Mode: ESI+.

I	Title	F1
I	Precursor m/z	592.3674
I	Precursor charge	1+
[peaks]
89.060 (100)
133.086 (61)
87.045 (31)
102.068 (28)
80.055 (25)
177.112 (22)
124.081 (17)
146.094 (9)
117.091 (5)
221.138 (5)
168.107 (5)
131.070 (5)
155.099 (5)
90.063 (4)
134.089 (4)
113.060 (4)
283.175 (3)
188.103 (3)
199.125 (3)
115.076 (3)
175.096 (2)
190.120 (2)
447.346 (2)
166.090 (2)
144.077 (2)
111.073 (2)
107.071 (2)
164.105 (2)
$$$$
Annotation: By mass alone: 117.091 C6H13O2+, 89.060 C4H9O2+, 87.045 C4H7O2+. Commonly read as 89.060 (polyethylene glycol unit), though other structures fit. Formula: undetermined. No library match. Retention time: 241 s.

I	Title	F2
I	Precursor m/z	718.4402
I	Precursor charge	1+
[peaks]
89.060 (100) (C4H9O2+)
133.086 (57)
87.045 (33) (C4H7O2+)
102.068 (25)
177.112 (20)
80.055 (20)
124.081 (16)
146.094 (9)
117.091 (8) (C6H13O2+)
221.138 (6) (C10H21O5+)
113.060 (5) (C6H9O2+)
131.070 (5) (C6H11O3+)
155.099 (4)
168.107 (4)
90.063 (4)
134.089 (4)
199.125 (4)
188.103 (3)
283.175 (3)
166.090 (3)
115.076 (3)
175.097 (3)
190.120 (2)
144.077 (2)
447.347 (2)
210.116 (2)
164.105 (2)
107.071 (2)
$$$$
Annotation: Best ion formula, uncertain: C36H64NO13+. (p = 0.53). Retention time: 241 s.

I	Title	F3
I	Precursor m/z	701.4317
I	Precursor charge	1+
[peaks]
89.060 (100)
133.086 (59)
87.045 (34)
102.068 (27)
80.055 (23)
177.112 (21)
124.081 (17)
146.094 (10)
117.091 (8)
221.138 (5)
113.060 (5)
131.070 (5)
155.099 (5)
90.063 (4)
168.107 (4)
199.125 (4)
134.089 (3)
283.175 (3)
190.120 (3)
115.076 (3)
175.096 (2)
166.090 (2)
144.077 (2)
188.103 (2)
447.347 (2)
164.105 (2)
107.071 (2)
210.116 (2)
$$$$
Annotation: By mass alone: 117.091 C6H13O2+, 113.060 C6H9O2+, 89.060 C4H9O2+, 87.045 C4H7O2+. Commonly read as 89.060 (polyethylene glycol unit), though other structures fit. Formula: undetermined. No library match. Retention time: 241 s.

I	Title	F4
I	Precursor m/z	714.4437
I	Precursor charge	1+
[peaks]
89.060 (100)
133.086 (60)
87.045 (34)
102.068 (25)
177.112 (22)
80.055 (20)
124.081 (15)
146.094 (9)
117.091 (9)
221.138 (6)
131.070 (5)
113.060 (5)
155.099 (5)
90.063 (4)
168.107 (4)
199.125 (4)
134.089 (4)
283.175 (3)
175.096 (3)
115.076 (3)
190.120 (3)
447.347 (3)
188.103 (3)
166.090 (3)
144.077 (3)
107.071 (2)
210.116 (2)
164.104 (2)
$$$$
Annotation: By mass alone: 117.091 C6H13O2+, 113.060 C6H9O2+, 89.060 C4H9O2+, 87.045 C4H7O2+. Commonly read as 89.060 (polyethylene glycol unit), though other structures fit. Formula: undetermined. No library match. Retention time: 241 s.

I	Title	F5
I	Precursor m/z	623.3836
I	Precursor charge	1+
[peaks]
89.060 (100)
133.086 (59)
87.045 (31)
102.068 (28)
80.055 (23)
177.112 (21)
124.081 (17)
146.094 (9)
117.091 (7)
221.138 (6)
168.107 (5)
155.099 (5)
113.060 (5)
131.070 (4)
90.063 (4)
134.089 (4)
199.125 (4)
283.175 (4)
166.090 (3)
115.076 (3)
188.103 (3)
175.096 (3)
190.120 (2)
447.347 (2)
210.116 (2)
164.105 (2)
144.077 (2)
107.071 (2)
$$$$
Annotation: By mass alone: 117.091 C6H13O2+, 89.060 C4H9O2+, 87.045 C4H7O2+. Commonly read as 89.060 (polyethylene glycol unit), though other structures fit. Formula: undetermined. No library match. Retention time: 242 s.

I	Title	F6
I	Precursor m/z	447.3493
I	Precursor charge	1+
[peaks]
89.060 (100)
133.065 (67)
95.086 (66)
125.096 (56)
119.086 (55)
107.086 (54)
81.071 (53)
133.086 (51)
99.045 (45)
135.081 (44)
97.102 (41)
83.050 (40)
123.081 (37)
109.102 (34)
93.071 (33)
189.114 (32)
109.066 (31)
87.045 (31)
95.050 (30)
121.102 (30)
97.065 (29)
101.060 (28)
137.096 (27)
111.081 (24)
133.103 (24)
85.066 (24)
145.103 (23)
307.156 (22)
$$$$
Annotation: By mass alone: 137.096 C9H13O+, 135.081 C9H11O+, 125.096 C8H13O+, 123.081 C8H11O+, 121.102 C9H13+, 119.086 C9H11+, 111.081 C7H11O+, 109.102 C8H13+, 107.086 C8H11+, 101.060 C5H9O2+, 99.045 C5H7O2+, 97.102 C7H13+, 97.065 C6H9O+, 95.086 C7H11+, 95.050 C6H7O+, 93.071 C7H9+, 89.060 C4H9O2+, 87.045 C4H7O2+, 83.050 C5H7O+, 81.071 C6H9+. Commonly read as 89.060 (polyethylene glycol unit), though other structures fit. Formula: undetermined. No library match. Retention time: 242 s.

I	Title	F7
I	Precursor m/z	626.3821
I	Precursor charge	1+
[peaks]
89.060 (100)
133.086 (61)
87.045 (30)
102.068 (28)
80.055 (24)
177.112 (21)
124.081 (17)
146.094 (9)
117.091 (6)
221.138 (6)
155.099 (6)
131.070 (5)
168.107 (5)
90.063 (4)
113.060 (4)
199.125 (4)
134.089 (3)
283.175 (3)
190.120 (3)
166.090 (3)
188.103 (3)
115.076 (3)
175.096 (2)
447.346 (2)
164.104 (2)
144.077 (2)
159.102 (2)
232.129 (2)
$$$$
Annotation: By mass alone: 117.091 C6H13O2+, 89.060 C4H9O2+, 87.045 C4H7O2+. Commonly read as 89.060 (polyethylene glycol unit), though other structures fit. Formula candidates: C33H57NO8P+, score 0.47. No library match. Retention time: 242 s.

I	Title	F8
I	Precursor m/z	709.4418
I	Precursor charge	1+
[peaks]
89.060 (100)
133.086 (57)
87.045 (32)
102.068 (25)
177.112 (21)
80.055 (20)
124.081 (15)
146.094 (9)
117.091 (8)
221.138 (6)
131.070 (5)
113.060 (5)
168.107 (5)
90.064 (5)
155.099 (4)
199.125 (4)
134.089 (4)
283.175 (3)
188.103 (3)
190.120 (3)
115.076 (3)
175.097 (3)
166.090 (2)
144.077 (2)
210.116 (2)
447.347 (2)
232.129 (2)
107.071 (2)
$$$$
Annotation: By mass alone: 131.070 C6H11O3+, 117.091 C6H13O2+, 89.060 C4H9O2+, 87.045 C4H7O2+. Commonly read as 89.060 (polyethylene glycol unit), though other structures fit. Formula: undetermined. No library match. Retention time: 243 s.

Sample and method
Source given for the study: Homo sapiens
Mass spectrometer: Q Exactive
Preparation in this study: Swabs extracted in solvent and analysed by LC-MS/MS on a Q Exactive.
Material: car surface swab
Area: driver
Project: MS Group 3 through 3
